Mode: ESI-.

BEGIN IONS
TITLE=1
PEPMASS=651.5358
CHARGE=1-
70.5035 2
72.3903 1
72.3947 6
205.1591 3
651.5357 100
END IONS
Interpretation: Best ion formula, uncertain: C43H71O4-. A better scan would help confirm this. RT 1062 s. Energy setting: 21.5.

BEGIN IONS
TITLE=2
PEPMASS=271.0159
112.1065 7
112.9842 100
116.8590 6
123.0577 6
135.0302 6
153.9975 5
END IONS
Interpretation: Reads as inorganic or metal-containing ion. A better scan would help confirm this. RT 1062 s. Energy setting: 21.5.

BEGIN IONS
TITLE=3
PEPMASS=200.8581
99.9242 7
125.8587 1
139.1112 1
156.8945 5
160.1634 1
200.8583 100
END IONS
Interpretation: Reads as inorganic or metal-containing ion. RT 1061 s. Energy setting: 21.5.

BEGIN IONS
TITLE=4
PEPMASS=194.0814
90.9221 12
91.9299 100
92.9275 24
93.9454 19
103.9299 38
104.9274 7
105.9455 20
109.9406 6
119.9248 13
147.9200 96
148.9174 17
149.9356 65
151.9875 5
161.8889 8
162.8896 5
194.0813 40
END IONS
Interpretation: Reads as inorganic or metal-containing ion. The spectrum may be mixed. RT 1062 s. Energy setting: 21.5.

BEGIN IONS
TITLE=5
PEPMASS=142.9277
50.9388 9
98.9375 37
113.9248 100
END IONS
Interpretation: Reads as inorganic or metal-containing ion. A better scan would help confirm this. RT 1063 s. Energy setting: 21.5.

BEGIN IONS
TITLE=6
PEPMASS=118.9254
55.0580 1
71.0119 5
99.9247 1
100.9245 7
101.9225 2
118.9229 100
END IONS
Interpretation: Reads as inorganic or metal-containing ion. RT 1061 s. Energy setting: 21.5.

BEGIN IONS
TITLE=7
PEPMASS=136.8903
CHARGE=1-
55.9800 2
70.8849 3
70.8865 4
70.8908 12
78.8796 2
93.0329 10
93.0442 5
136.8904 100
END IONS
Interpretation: Reads as inorganic or metal-containing ion. A better scan would help confirm this. RT 1062 s. Energy setting: 21.5.

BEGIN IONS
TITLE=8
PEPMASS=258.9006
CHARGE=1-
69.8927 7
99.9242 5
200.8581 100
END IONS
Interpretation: Reads as inorganic or metal-containing ion. RT 1062 s. Energy setting: 21.5.

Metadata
Sample origin: Solanum lycopersicum
Instrument: Thermo Q Exactive Plus Orbitrap
Strain: Moneymaker
Material: roots
Method: C30 reversed phase, negative mode
Extract: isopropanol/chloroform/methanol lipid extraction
Treatment: control (no waterlogging)
Sample: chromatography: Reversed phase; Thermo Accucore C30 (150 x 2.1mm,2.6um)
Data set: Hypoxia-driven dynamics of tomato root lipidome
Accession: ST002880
